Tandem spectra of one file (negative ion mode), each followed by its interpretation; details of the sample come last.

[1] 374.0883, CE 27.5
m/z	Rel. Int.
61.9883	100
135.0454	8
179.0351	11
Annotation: Ion formula probably C18H16NO8-. Estimated probability 0.52.
Assigned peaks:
179.0351 C9H7O4-
135.0454 C8H7O2-

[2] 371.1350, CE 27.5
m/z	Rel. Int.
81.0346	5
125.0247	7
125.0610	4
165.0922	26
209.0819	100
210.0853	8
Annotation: Tentatively 1-[(3-methylbutanoyl)phloroglucinyl]-glucopyranoside, CC(C)CC(=O)c1c(O)cc(O)cc1OC1OC(CO)C(O)C(O)C1O or a related isomer (C17H24O9, [M-H]-). Class: Organooxygen compounds. Estimated probability 0.51.
Possible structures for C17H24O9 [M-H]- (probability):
1-[(pentanoyl)-phloroglucinyl]-glucopyranoside, CCCCC(=O)c1c(O)cc(O)cc1OC1OC(CO)C(O)C(O)C1O: 6%
1-[(3-methylbutanoyl)phloroglucinyl]-glucopyranoside, CC(C)CC(=O)c1c(O)cc(O)cc1OC1OC(CO)C(O)C(O)C1O: 4%
something else: 90%
Assigned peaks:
209.0819 C11H13O4-
165.0922 C10H13O2-
125.0610 C7H9O2-
125.0247 C6H5O3-
81.0346 C5H5O-

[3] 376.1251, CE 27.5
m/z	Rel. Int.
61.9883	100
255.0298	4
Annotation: Formula candidates: C15H22NO10- 0.87.

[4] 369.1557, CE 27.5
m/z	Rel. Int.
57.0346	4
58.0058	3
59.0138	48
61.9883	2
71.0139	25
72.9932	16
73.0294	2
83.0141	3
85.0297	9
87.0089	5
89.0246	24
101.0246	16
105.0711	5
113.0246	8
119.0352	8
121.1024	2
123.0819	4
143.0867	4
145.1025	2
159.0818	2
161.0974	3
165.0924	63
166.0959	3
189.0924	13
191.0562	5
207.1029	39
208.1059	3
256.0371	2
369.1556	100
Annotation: Likely formula C18H26O8 ([M-H]-, ion C18H25O8-). Estimated probability 0.81.
Assigned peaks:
369.1556 precursor
207.1029 C12H15O3-
191.0562 C7H11O6-
189.0924 C12H13O2-
165.0924 C10H13O2-
161.0974 C11H13O-
143.0867 C11H11-
123.0819 C8H11O-
119.0352 C4H7O4-
113.0246 C5H5O3-
105.0711 C8H9-
101.0246 C4H5O3-
89.0246 C3H5O3-
87.0089 C3H3O3-
85.0297 C4H5O2-
83.0141 C4H3O2-
72.9932 C2HO3-
71.0139 C3H3O2-
59.0138 C2H3O2-
57.0346 C3H5O-

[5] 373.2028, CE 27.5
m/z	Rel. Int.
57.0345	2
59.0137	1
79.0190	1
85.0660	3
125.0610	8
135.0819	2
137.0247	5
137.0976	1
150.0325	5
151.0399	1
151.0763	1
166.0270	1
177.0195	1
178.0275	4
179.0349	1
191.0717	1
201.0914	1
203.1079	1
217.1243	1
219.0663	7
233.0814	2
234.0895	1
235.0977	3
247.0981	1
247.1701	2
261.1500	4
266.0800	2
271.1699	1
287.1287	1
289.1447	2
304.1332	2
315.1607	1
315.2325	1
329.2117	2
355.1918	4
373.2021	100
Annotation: Ion formula probably C22H29O5-. Estimated probability 0.83.
Assigned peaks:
373.2021 precursor
355.1918 C22H27O4-
329.2117 C21H29O3-
315.1607 C19H23O4-
304.1332 C17H20O5-•
289.1447 C17H21O4-
287.1287 C17H19O4-
271.1699 C18H23O2-
261.1500 C16H21O3-
247.1701 C16H23O2-
247.0981 C14H15O4-
235.0977 C13H15O4-
234.0895 C13H14O4-•
233.0814 C13H13O4-
219.0663 C12H11O4-
217.1243 C14H17O2-
203.1079 C13H15O2-
201.0914 C13H13O2-
191.0717 C11H11O3-
179.0349 C9H7O4-
178.0275 C9H6O4-•
177.0195 C9H5O4-
166.0270 C8H6O4-•
151.0763 C9H11O2-
151.0399 C8H7O3-
150.0325 C8H6O3-•
137.0976 C9H13O-
137.0247 C7H5O3-
135.0819 C9H11O-
125.0610 C7H9O2-
85.0660 C5H9O-
79.0190 C5H3O-
59.0137 C2H3O2-
57.0345 C3H5O-

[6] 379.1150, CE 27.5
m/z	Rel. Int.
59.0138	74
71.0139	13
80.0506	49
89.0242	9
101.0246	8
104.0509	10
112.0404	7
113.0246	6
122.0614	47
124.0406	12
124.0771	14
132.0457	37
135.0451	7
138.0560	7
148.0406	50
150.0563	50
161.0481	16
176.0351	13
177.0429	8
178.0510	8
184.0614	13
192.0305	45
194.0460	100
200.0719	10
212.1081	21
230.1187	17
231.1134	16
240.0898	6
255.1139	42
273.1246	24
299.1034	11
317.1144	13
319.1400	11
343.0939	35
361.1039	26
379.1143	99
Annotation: Likely formula C17H20N2O8 ([M-H]-, ion C17H19N2O8-). Estimated probability 0.78.
Assigned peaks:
379.1143 precursor
361.1039 C17H17N2O7-
343.0939 C17H15N2O6-
317.1144 C16H17N2O5-
299.1034 C16H15N2O4-
273.1246 C15H17N2O3-
255.1139 C15H15N2O2-
231.1134 C13H15N2O2-
230.1187 C14H16NO2-
212.1081 C14H14NO-
200.0719 C12H10NO2-
194.0460 C9H8NO4-
192.0305 C9H6NO4-
184.0614 C8H10NO4-
178.0510 C9H8NO3-
176.0351 C9H6NO3-
161.0481 C9H7NO2-•
150.0563 C8H8NO2-
148.0406 C8H6NO2-
138.0560 C7H8NO2-
135.0451 C8H7O2-
132.0457 C8H6NO-
124.0771 C7H10NO-
124.0406 C6H6NO2-
122.0614 C7H8NO-
113.0246 C5H5O3-
112.0404 C5H6NO2-
104.0509 C7H6N-
101.0246 C4H5O3-
89.0242 C3H5O3-
80.0506 C5H6N-
71.0139 C3H3O2-
59.0138 C2H3O2-

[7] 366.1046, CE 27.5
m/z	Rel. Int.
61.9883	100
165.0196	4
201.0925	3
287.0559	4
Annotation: Formula candidates: C13H20NO11- 0.52; C14H24NO6S2- 0.16.

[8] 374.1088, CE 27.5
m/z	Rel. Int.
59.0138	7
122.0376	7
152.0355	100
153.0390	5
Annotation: Likely formula C13H17NO8 ([M+CH3COO]-, ion C15H20NO10-). Estimated probability 0.82.
Possible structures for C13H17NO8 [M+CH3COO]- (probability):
Cc1ccc(OC2OC(CO)C(O)C(O)C2O)c([N+](=O)[O-])c1: 13%
something else: 87%
Assigned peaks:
152.0355 C7H6NO3-
59.0138 C2H3O2-

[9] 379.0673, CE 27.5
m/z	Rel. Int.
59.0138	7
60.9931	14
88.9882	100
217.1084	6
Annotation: Formula candidates: C18H19O5S2- 0.58. If right, neutral C18H20O5S2, [M-H]-. Assuming C18H19O5S2-: fragments: 88.9882 C2HO4-, 60.9931 CHO3-, 59.0138 C2H3O2-.

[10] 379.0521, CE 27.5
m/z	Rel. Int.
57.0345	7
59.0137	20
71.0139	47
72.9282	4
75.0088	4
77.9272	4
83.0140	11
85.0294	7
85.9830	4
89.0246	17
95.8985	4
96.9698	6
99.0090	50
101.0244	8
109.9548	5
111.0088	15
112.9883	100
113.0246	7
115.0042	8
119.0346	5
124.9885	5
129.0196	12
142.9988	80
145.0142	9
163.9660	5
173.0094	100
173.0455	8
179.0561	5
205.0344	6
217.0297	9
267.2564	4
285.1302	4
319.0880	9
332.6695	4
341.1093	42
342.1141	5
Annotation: Formula candidates: C13H15O13- 0.68; C14H11N4O9- 0.08. If right, neutral C13H16O13, [M-H]-. Assuming C13H15O13-: main product ions: 179.0561 C6H11O6-, 173.0455 C7H9O5-, 173.0094 C6H5O6-, 145.0142 C5H5O5-, 142.9988 C5H3O5-, 129.0196 C5H5O4-, 119.0346 C4H7O4-, 115.0042 C4H3O4-, 113.0246 C5H5O3-, 112.9883 C4HO4-, 111.0088 C5H3O3-, 101.0244 C4H5O3-, 99.0090 C4H3O3-, 89.0246 C3H5O3-, 85.0294 C4H5O2-, 83.0140 C4H3O2-, 75.0088 C2H3O3-, 71.0139 C3H3O2-, 59.0137 C2H3O2-, 57.0345 C3H5O-.

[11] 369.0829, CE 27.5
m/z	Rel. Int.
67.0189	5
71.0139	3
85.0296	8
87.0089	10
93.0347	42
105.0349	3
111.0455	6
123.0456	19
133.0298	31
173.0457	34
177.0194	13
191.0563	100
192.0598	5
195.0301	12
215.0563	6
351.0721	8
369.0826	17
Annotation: Tentatively O=C(C=Cc1ccc(O)c(O)c1O)OC1CC(O)(C(=O)O)CC(O)C1O or a related isomer (C16H18O10, [M-H]-). Estimated probability 0.51.
Assigned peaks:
369.0826 precursor
351.0721 C16H15O9-
215.0563 C9H11O6-
195.0301 C9H7O5-
191.0563 C7H11O6-
177.0194 C9H5O4-
173.0457 C7H9O5-
133.0298 C8H5O2-
123.0456 C7H7O2-
111.0455 C6H7O2-
93.0347 C6H5O-
87.0089 C3H3O3-
85.0296 C4H5O2-
67.0189 C4H3O-

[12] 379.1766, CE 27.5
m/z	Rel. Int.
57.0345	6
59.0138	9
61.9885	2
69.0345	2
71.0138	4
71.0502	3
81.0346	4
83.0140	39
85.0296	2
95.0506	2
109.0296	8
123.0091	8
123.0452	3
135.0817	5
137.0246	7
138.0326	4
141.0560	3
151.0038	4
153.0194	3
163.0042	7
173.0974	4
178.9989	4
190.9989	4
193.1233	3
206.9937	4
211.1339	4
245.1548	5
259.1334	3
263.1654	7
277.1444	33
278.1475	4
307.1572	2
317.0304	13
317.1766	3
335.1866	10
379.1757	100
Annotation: Ion formula probably C20H27O7-. Estimated probability 0.83.
Assigned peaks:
379.1757 precursor
335.1866 C19H27O5-
317.1766 C19H25O4-
277.1444 C16H21O4-
263.1654 C16H23O3-
259.1334 C16H19O3-
245.1548 C16H21O2-
211.1339 C12H19O3-
193.1233 C12H17O2-
173.0974 C12H13O-
153.0194 C7H5O4-
141.0560 C7H9O3-
138.0326 C7H6O3-•
137.0246 C7H5O3-
135.0817 C9H11O-
123.0452 C7H7O2-
109.0296 C6H5O2-
95.0506 C6H7O-
85.0296 C4H5O2-
83.0140 C4H3O2-
81.0346 C5H5O-
71.0502 C4H7O-
71.0138 C3H3O2-
69.0345 C4H5O-
59.0138 C2H3O2-
57.0345 C3H5O-

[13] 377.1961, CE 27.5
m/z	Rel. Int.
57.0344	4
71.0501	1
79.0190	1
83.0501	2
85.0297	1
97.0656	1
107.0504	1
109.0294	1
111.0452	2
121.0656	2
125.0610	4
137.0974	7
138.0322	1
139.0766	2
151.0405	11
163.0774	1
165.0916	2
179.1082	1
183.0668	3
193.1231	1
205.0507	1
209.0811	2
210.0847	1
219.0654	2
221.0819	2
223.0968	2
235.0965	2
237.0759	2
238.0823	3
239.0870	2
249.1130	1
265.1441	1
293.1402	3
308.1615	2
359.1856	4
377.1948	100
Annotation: Mass differences fit H2O to 359.1856. Small ions: 137.0974 C9H13O-, 125.0610 C7H9O2-, 111.0452 C6H7O2-, 109.0294 C6H5O2-, 107.0504 C7H7O-, 85.0297 C4H5O2-, 83.0501 C5H7O-, 79.0190 C5H3O-, 71.0501 C4H7O-, 57.0344 C3H5O-.

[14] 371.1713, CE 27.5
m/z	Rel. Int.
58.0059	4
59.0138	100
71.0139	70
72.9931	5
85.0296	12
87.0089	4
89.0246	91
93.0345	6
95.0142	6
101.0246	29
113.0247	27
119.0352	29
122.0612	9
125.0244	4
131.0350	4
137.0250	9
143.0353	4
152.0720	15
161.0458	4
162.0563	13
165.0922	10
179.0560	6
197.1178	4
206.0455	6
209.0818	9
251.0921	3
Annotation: Likely formula C18H28O8 ([M-H]-, ion C18H27O8-). Estimated probability 0.85.
Assigned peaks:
209.0818 C11H13O4-
179.0560 C6H11O6-
165.0922 C10H13O2-
137.0250 C7H5O3-
131.0350 C5H7O4-
119.0352 C4H7O4-
113.0247 C5H5O3-
101.0246 C4H5O3-
95.0142 C5H3O2-
93.0345 C6H5O-
89.0246 C3H5O3-
85.0296 C4H5O2-
72.9931 C2HO3-
71.0139 C3H3O2-
59.0138 C2H3O2-

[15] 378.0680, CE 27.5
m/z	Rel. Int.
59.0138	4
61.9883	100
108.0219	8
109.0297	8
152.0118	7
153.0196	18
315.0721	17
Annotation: Formula candidates: C13H16NO12- 0.74; C17H17ClN3O3S- 0.18. Assuming C13H16NO12-: fragments: 153.0196 C7H5O4-, 109.0297 C6H5O2-, 59.0138 C2H3O2-.

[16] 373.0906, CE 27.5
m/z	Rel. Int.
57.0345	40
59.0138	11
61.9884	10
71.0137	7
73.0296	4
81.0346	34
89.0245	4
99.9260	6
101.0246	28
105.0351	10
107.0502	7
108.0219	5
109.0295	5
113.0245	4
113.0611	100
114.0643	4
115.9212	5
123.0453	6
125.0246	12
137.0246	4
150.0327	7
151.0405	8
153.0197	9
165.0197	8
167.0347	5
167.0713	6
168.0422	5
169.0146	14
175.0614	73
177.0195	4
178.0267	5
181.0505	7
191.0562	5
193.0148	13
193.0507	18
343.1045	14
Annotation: Formula candidates: C12H22O11P- 0.78; C11H21N2O10S- 0.09. Assuming C12H22O11P-: assigned ions: 193.0507 C10H9O4-, 193.0148 C9H5O5-, 191.0562 C7H11O6-, 181.0505 C9H9O4-, 175.0614 C7H11O5-, 169.0146 C7H5O5-, 167.0713 C9H11O3-, 167.0347 C8H7O4-, 165.0197 C8H5O4-, 153.0197 C7H5O4-, 151.0405 C8H7O3-, 137.0246 C7H5O3-, 125.0246 C6H5O3-, 123.0453 C7H7O2-, 113.0611 C6H9O2-, 113.0245 C5H5O3-, 109.0295 C6H5O2-, 107.0502 C7H7O-, 105.0351 C7H5O-, 101.0246 C4H5O3-, 81.0346 C5H5O-, 71.0137 C3H3O2-, 59.0138 C2H3O2-, 57.0345 C3H5O-.

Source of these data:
Source given for the study: Hypericum longistylum
Acquired on: Q Exactive
Title: Reference metabolome of Hypericum longistylum, several tissues, redundant spectra removed
